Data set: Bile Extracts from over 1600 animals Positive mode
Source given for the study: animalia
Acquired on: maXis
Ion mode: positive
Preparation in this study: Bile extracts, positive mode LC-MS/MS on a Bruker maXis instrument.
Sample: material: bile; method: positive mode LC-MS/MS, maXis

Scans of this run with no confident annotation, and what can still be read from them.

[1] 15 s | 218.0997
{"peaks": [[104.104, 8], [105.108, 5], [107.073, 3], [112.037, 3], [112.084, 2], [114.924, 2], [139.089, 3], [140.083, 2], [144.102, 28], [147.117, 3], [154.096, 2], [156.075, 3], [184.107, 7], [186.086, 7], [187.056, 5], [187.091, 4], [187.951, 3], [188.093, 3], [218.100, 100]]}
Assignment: Low-mass fragments fit 154.096 C7H12N3O+. No confident formula. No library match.

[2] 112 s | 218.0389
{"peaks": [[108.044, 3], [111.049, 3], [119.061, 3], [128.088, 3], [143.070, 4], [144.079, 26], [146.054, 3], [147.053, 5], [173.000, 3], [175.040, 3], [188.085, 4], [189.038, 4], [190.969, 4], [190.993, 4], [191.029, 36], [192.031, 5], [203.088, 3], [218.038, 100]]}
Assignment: Tentative composition C10H8N3OS+. This spectrum alone may not be enough to confirm it.

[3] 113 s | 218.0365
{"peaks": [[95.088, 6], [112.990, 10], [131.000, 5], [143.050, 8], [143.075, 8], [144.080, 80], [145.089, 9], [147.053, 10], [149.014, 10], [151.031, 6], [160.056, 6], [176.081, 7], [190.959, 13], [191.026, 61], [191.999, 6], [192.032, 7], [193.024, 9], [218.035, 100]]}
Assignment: Neutral losses: HCN to 191.026. No confident formula. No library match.

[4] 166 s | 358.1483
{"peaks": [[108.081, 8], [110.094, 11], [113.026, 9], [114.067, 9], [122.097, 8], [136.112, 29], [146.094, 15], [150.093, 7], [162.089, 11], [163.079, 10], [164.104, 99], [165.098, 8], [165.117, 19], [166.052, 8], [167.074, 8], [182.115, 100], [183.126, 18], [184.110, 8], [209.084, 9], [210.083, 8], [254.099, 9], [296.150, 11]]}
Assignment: Tentative composition C16H24NO8+. Estimated probability 0.56.
Assigned peaks: 108.081 C7H10N+ | 136.112 C9H14N+ | 296.150 C15H22NO5+ (loss of CH2O3)

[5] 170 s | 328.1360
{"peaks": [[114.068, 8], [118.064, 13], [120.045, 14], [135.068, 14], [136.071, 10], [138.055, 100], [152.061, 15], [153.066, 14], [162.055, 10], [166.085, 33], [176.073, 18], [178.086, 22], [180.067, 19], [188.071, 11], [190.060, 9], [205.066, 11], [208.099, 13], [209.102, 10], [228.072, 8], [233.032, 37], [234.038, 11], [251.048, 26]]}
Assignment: Neutral losses: C6H10O5 to 166.085. Low-mass fragments fit 138.055 C7H8NO2+, 118.064 C8H8N+. No confident formula. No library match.

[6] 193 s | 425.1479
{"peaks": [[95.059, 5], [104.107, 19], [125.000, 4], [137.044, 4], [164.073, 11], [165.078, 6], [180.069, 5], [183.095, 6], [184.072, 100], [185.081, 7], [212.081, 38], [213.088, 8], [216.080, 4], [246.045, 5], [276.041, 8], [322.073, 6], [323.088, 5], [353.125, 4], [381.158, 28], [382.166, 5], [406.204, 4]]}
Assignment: Neutral losses: CO2 to 381.158. Low-mass fragments fit 104.107 C5H14NO+. Possible markers: 104.107 (choline). Formula candidates: C18H25N4O6S+ 0.11. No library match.

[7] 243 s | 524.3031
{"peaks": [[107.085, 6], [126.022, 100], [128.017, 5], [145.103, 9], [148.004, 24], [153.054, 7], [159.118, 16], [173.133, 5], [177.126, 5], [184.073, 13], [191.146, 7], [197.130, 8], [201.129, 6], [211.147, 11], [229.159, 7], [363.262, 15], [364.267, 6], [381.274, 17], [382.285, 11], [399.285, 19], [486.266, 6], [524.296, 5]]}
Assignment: C28H46NO6S+; most likely C28H45NO6S as [M+H]+. No structure assigned. Estimated probability 0.82.
Assigned peaks: 107.085 C8H11+ | 126.022 C2H8NO3S+ | 128.017 C5H6NOS+ | 153.054 C8H9O3+ | 173.133 C13H17+ | 177.126 C12H17O+ | 191.146 C10H23OS+ | 201.129 C11H21OS+ | 211.147 C16H19+ | 229.159 C16H21O+ | 382.285 C26H38O2+•
Chance of each structure for C28H45NO6S [M+H]+: 13% CCC1C(=O)C2C3CCC(C(C)CCC(=O)NCCS(=O)(=O)O)C3(C)CCC2C2(C)CCC(=O)CC12 (in silico) | 87% not listed

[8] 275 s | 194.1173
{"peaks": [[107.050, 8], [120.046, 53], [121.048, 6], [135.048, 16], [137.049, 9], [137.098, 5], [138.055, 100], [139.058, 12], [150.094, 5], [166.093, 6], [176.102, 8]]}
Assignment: Tentative composition C11H16NO2+. This spectrum alone may not be enough to confirm it. Estimated probability 0.83.
Assigned peaks: 138.055 C7H8NO2+ (loss of C4H8)
Chance of each structure for C11H15NO2 [M+H]+: 14% Butyl 4-aminobenzoate, CCCCOC(=O)c1ccc(N)cc1 | 9% Isobutamben, CC(C)COC(=O)c1ccc(N)cc1 | 77% not listed

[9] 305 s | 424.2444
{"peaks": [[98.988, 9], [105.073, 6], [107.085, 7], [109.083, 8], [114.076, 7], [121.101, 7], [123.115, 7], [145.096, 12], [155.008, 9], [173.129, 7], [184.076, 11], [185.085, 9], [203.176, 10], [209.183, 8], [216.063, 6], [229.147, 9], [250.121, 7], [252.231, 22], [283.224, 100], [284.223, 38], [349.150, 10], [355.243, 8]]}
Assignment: Ion formula C19H39NO7P+; adduct and structure open.

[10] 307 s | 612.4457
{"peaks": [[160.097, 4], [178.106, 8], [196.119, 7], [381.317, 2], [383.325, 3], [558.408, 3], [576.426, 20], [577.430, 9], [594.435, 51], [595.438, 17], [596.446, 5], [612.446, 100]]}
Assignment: Neutral losses: H2O to 594.435, 2 H2O to 576.426. No confident formula. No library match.

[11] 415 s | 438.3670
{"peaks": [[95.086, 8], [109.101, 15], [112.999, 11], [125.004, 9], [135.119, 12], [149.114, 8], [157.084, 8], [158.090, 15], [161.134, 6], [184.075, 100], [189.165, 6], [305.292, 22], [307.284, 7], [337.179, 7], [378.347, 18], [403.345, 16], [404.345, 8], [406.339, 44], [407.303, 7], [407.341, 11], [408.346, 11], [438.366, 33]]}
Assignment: Neutral losses: C2H4O2 to 378.347. Low-mass fragments fit 109.101 C8H13+, 95.086 C7H11+. No confident formula. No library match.

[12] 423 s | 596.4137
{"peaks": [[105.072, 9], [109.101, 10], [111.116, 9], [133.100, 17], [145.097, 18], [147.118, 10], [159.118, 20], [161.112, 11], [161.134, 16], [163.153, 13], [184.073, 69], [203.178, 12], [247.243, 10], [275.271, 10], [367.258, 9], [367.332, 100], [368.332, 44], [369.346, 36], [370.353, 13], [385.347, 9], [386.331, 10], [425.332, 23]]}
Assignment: Low-mass fragments fit 145.097 C6H13N2O2+, 133.100 C10H13+, 111.116 C8H15+, 109.101 C8H13+. No confident formula. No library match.

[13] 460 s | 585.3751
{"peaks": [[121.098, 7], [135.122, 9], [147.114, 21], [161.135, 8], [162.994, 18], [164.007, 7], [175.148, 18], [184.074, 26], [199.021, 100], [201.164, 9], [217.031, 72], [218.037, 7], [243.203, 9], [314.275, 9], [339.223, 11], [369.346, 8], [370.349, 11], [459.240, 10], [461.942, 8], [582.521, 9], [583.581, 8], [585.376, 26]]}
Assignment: Tentative composition C33H54NaO7+. Class: Steroids and steroid derivatives. Estimated probability 0.56.
Assigned peaks: 175.148 C13H19+ | 199.021 C6H8NaO6+ | 201.164 C15H21+ | 217.031 C6H10NaO7+ | 585.376 precursor
Chance of each structure for C33H54O7 [M+Na]+: 13% Cholesterol glucosiduronate, CC(C)CCCC(C)C1CCC2C3CC=C4CC(OC5OC(C(=O)O)C(O)C(O)C5O)CCC4(C)C3CCC12C | 87% not listed

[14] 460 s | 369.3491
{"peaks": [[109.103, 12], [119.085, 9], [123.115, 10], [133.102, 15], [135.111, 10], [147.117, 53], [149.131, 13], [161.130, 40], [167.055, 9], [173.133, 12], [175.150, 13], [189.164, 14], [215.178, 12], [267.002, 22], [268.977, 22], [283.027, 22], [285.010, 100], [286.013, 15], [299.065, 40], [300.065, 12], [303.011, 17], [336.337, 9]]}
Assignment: Tentative composition C27H45+. Some main peaks are unassigned, so the spectrum may be mixed.

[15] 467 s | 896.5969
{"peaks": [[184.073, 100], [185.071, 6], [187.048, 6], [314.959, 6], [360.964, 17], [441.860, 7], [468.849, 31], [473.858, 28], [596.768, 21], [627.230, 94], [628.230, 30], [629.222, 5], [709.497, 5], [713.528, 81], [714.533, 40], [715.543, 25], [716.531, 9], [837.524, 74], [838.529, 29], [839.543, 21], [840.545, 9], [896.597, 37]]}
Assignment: Tentative composition C47H88NNaO11P+. Estimated probability 0.89.
Assigned peaks: 837.524 C44H79NaO11P+ (loss of C3H9N) | 839.543 C44H81NaO11P+ (loss of C3H7N) | 896.597 precursor

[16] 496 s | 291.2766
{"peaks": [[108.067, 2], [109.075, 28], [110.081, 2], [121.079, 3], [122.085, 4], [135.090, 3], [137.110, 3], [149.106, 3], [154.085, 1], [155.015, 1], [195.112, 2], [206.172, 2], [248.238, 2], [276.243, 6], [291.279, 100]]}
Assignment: Tentative composition C19H35N2+. This scan alone may not settle the call. Estimated probability 0.67.
Assigned peaks: 109.075 C6H9N2+ | 122.085 C7H10N2+• | 135.090 C8H11N2+ | 248.238 C17H30N+ (loss of C2H5N) | 291.279 precursor

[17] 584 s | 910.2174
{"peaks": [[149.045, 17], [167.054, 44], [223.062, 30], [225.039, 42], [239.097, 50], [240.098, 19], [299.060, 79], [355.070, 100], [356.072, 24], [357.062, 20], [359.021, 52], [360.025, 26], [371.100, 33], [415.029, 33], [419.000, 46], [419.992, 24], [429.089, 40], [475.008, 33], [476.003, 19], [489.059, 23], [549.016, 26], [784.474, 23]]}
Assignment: Likely siloxane background ion. Estimated probability 0.95.

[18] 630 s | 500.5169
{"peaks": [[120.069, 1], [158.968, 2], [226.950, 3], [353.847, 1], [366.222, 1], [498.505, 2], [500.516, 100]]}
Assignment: Tentative composition C35H66N+. This scan alone may not settle the call.

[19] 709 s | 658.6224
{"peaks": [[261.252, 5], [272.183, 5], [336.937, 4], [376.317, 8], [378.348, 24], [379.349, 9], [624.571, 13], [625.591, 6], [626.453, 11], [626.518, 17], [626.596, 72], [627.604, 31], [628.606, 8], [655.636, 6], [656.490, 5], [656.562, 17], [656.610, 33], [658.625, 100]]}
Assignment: Likely inorganic or metal-containing ion. Estimated probability 0.80.
